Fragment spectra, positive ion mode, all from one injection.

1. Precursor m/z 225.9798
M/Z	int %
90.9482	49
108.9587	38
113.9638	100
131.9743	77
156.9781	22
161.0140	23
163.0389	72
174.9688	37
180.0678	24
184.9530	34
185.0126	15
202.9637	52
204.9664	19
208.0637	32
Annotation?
Reads as inorganic or metal-containing ion. (p = 0.80). It comes off at 34 s.

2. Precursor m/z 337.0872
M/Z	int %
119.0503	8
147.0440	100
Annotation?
Candidate ion formulas, none certain: C20H14FO4+ 0.49. It comes off at 53 s.

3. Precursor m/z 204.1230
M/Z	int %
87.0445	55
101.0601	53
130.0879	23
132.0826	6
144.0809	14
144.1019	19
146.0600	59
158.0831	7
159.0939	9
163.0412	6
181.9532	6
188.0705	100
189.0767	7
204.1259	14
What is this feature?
Ion formula probably C9H18NO4+. Much of the strong signal is not assigned to this ion. It comes off at 38 s.

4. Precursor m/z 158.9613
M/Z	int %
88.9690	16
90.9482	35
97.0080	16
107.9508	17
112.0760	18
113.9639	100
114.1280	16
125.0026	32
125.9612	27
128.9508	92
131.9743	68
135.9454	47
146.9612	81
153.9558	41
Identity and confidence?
Reads as inorganic or metal-containing ion. (p = 0.80). It comes off at 37 s.

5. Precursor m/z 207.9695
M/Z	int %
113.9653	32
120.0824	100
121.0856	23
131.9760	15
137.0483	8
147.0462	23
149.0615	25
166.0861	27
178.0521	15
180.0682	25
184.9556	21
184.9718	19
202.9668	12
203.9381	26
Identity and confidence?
Reads as inorganic or metal-containing ion. A better scan would help confirm this. (p = 0.78). It comes off at 35 s.

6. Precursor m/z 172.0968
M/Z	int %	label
83.0505	7
87.0446	100	C4H7O2+ loss of C4H7NO
89.0714	9
100.1124	11	C6H14N+ loss of C2O3
101.0612	9
111.0443	18	C6H7O2+ loss of C2H7NO
125.9630	7
129.0547	13	C6H9O3+ loss of C2H5N
130.9666	8
148.9770	21
149.9403	20
153.0181	9
155.0703	18	C8H11O3+ loss of NH3
172.0967	27	C8H14NO3+ precursor
Annotation?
Ion formula probably C8H14NO3+. Possibly formed in the source. (p = 0.80). It comes off at 37 s.

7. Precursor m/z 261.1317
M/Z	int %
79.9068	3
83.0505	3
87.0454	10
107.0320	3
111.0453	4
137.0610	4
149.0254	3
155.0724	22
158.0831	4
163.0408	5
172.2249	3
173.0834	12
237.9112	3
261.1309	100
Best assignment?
Composition C10H22NaO6+; not identified further. This ion alone may not settle the call. It comes off at 63 s.

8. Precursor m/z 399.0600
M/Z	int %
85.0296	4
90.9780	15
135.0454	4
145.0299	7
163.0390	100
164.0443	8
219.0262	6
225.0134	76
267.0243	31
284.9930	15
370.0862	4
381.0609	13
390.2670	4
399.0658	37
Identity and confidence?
Candidate ion formulas, none certain: C19H15ClF3O4+ 0.22. It comes off at 69 s.

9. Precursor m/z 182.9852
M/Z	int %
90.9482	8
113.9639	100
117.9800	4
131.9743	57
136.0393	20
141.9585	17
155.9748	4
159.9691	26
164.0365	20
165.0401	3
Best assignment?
Reads as inorganic or metal-containing ion. (p = 0.80). It comes off at 50 s.

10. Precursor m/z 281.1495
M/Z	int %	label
107.0502	1
134.0602	8	C8H8NO+ loss of C6H13NO3
163.0412	14
164.0443	1
215.9850	2
219.0790	1
220.0968	35	C12H14NO3+ loss of C2H7NO
221.1035	4
235.1441	20	C13H19N2O2+ loss of CH2O2
236.1496	2
281.1494	100	C14H21N2O4+ precursor
Identity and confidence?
Ion formula probably C14H21N2O4+. (p = 0.51). It comes off at 47 s.

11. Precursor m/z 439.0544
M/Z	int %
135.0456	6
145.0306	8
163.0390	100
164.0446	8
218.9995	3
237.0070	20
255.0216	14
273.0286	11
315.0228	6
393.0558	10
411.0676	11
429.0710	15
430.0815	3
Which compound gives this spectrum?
Reads as calcium adduct ion (CaC17H19O11+). (p = 0.75). It comes off at 65 s.

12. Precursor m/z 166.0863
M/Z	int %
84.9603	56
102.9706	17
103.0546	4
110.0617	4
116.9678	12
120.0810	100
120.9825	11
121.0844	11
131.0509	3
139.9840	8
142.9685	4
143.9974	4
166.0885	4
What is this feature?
Likely Phenylalanine, NC(Cc1ccccc1)C(=O)O (C9H11NO2, [M+H]+). It comes off at 48 s.

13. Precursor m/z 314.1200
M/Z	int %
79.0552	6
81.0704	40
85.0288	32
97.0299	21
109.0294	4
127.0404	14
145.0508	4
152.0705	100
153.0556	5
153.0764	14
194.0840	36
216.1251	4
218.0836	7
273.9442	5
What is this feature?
By mass alone: 85.0288 C4H5O2+, 81.0704 C6H9+. It comes off at 44 s.

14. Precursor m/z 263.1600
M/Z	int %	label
85.0296	5	C4H5O2+ loss of C7H18N2O3
85.0663	4
86.0612	6
87.0445	19	C4H7O2+ loss of C7H16N2O3
111.0452	3
120.0822	4
158.0811	100	C7H12NO3+ loss of C4H11NO2
159.0862	4
163.0401	4
172.0991	14	C11H12N2+•
186.0784	12
244.9900	4
Best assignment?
Ion formula probably C11H23N2O5+. A better scan would help confirm this. (p = 0.78). It comes off at 35 s.

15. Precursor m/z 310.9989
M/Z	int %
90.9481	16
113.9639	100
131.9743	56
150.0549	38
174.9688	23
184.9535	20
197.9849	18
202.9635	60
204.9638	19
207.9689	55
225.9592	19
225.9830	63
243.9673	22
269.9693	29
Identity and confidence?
Reads as inorganic or metal-containing ion. (p = 0.80). It comes off at 33 s.

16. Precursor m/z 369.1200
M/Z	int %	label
95.0506	5
111.0443	8	C6H7O2+
129.0564	6
133.0287	7	C8H5O2+
139.0407	6
145.0284	35	C9H5O2+
146.0337	5
151.0394	8	C8H7O3+
161.0255	5
163.0389	10	C9H7O3+
177.0546	100	C10H9O3+ loss of C7H12O6
178.0580	12
179.0342	12	C9H7O4+ loss of C8H14O5
207.0679	6
What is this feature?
Likely 3-O-Feruloylquinic acid, COc1cc(C=CC(=O)OC2CC(O)(C(=O)O)CC(O)C2O)ccc1O or a close isomer (C17H20O9, [M+H]+). (p = 0.78). It comes off at 70 s.
Ranked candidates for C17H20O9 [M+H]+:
4-Feruloylquinic acid, COc1cc(C=CC(=O)OC2C(O)CC(O)(C(=O)O)CC2O)ccc1O (9%)
3-O-Feruloylquinic acid, COc1cc(C=CC(=O)OC2CC(O)(C(=O)O)CC(O)C2O)ccc1O (8%)
COc1ccc(C=CC(=O)OC2C(O)CC(O)(C(=O)O)CC2O)cc1O (3%)
something else (80%)

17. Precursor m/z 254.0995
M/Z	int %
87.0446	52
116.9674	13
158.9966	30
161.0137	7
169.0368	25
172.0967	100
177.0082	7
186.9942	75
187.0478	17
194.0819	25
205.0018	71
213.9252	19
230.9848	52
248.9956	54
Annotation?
By mass alone: 87.0446 C4H7O2+. It comes off at 38 s.

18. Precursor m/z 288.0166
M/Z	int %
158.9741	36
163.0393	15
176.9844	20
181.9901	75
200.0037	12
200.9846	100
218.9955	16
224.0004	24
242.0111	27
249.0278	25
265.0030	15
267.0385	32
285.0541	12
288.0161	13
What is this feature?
Mass differences fit CH2O2 to 242.0111, CH2O2 + H2O to 224.0004, C5H7NO3 to 158.9741. It comes off at 69 s.

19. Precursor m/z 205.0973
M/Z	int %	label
87.0455	16
101.0601	17	C5H9O2+ loss of C6H4N2
118.0654	8	C8H8N+ loss of C3H5NO2
130.0866	6
144.0809	13	C10H10N+ loss of CH3NO2
144.1037	5
146.0600	74	C9H8NO+ loss of C2H5NO
147.0633	8
158.0833	5
159.0925	6	C10H11N2+ tryptophan immonium
161.0143	5
163.0391	14
188.0706	100	C11H10NO2+ loss of NH3
189.0740	14
What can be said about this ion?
Likely Tryptophan, NC(Cc1c[nH]c2ccccc12)C(=O)O (C11H12N2O2, [M+H]+). (p = 0.82). It comes off at 65 s.
Ranked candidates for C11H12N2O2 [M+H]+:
Tryptophan, NC(Cc1c[nH]c2ccccc12)C(=O)O (82%)
something else (18%)

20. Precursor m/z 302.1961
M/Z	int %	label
85.0296	3
85.0661	4
97.0297	4
101.0602	3
102.0928	13
113.9648	3
123.1183	4
142.0879	4
145.0512	15
162.0760	16	C6H12NO4+ loss of C9H16O
202.1072	78	C9H16NO4+ loss of C6H12O
203.0546	3
203.1140	11
302.1958	100	C15H28NO5+ precursor
Annotation?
Ion C15H28NO5+, likely [M+H]+ of C15H27NO5; structure open. A better scan would help confirm this. (p = 0.78). It comes off at 36 s.
Ranked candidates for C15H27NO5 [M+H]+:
CC1(C)CC(O)CC(C)(C)N1CCOC(=O)CCC(=O)O (42%)
something else (58%)

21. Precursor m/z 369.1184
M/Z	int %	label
117.0350	4
133.0300	3
145.0302	30
146.0335	3
163.0411	12
177.0326	3
177.0545	100	C10H9O3+ loss of C7H12O6
178.0580	12
179.0339	18	C9H7O4+ loss of C8H14O5
207.0680	4
369.1204	5	C17H21O9+ precursor
Identity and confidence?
[M+H]+ of C17H20O9; best candidate, uncertain: 3-O-Feruloylquinic acid, COc1cc(C=CC(=O)OC2CC(O)(C(=O)O)CC(O)C2O)ccc1O. A better scan would help confirm this. (p = 0.65). It comes off at 35 s.
Ranked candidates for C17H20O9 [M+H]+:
3-O-Feruloylquinic acid, COc1cc(C=CC(=O)OC2CC(O)(C(=O)O)CC(O)C2O)ccc1O (65%)
COc1ccc(C=CC(=O)OC2CC(O)(C(=O)O)CC(O)C2O)cc1O (7%)
4-Feruloylquinic acid, COc1cc(C=CC(=O)OC2C(O)CC(O)(C(=O)O)CC2O)ccc1O (4%)
something else (24%)

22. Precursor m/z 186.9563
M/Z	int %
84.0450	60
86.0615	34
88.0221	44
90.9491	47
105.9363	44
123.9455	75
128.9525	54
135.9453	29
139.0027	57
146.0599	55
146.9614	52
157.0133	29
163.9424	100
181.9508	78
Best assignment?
Reads as inorganic or metal-containing ion. (p = 0.80). It comes off at 47 s.

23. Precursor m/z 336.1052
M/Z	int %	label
95.0507	1
139.1135	1
163.0390	14	C9H7O3+ loss of C5H12NNaO4
200.1833	1
247.2361	1
273.3187	1
330.8093	1
336.1052	100	C14H19NNaO7+ precursor
Best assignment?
Ion C14H19NNaO7+, likely [M+Na]+ of C14H19NO7; structure open. This ion alone may not settle the call. (p = 0.85). It comes off at 68 s.

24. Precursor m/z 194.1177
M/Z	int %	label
89.0602	9
107.0506	3
109.9602	3
135.0441	49	C8H7O2+ loss of C3H9N
136.0473	4
145.0303	7
149.9635	5
150.0552	5	C8H8NO2+ loss of C3H8
153.0548	4
172.9535	8
177.0546	12
178.0522	5
188.9245	11
194.1175	100	C11H16NO2+ precursor
Annotation?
Ion C11H16NO2+, likely [M+H]+ of C11H15NO2; structure open. (p = 0.83). It comes off at 37 s.

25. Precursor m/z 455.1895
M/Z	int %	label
82.0114	1
117.0345	1	C8H5O+
163.0388	20	C9H7O3+
164.0435	2
199.0125	1
234.9726	4
252.9828	2
276.9788	2
330.9942	1
409.0265	2
455.1888	100	C20H32NaO10+ precursor
What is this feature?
[M+Na]+ of C20H32O10; best candidate, uncertain: 1,4,7,14,17,20-hexaoxacyclohexacosane-8,13,21,26-tetrone, O=C1CCCCC(=O)OCCOCCOC(=O)CCCCC(=O)OCCOCCO1. This ion alone may not settle the call. (p = 0.67). It comes off at 58 s.

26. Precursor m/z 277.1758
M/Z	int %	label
87.0446	55	C4H7O2+ loss of C8H18N2O3
88.0486	4
149.0233	8	C8H5O3+ loss of C4H20N2O2
158.0833	6
163.0415	6
172.0967	100	C8H14NO3+ loss of C4H11NO2
173.1007	11
197.9879	6
213.9255	4
What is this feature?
Ion formula probably C12H25N2O5+. (p = 0.90). It comes off at 54 s.

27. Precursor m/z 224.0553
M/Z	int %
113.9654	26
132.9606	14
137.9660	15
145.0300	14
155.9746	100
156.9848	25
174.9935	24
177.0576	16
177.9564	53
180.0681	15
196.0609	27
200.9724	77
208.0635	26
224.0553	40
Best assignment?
Ion formula probably C10H10NO5+. A better scan would help confirm this. Much of the strong signal is not assigned to this ion. It comes off at 38 s.

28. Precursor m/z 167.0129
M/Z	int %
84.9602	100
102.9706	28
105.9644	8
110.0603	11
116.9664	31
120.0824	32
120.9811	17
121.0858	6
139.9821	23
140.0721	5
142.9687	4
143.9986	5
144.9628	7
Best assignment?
Reads as inorganic or metal-containing ion. A better scan would help confirm this. (p = 0.78). It comes off at 52 s.

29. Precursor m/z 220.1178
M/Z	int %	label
85.0661	12
90.0555	100	C3H8NO2+ loss of C6H10O3
100.0258	13
116.0357	12
119.0505	10
124.0761	14	C7H10NO+ loss of C2H8O4
142.0876	9
144.1036	10
163.0411	21
176.0730	9
178.1252	10
184.0967	29	C9H14NO3+ loss of 2 H2O
202.1072	46	C9H16NO4+ loss of H2O
220.1209	43	C9H18NO5+ precursor
Which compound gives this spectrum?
Tentatively pantothenic acid, CC(C)(CO)C(O)C(=O)NCCC(=O)O or a related isomer (C9H17NO5, [M+H]+). (p = 0.68). It comes off at 34 s.
Ranked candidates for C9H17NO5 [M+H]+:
pantothenic acid, CC(C)(CO)C(O)C(=O)NCCC(=O)O (26%)
something else (74%)

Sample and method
Organism: Zea mays
Instrument: Q-Exactive
Sample: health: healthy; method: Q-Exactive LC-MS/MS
Study: 3D-Maize I
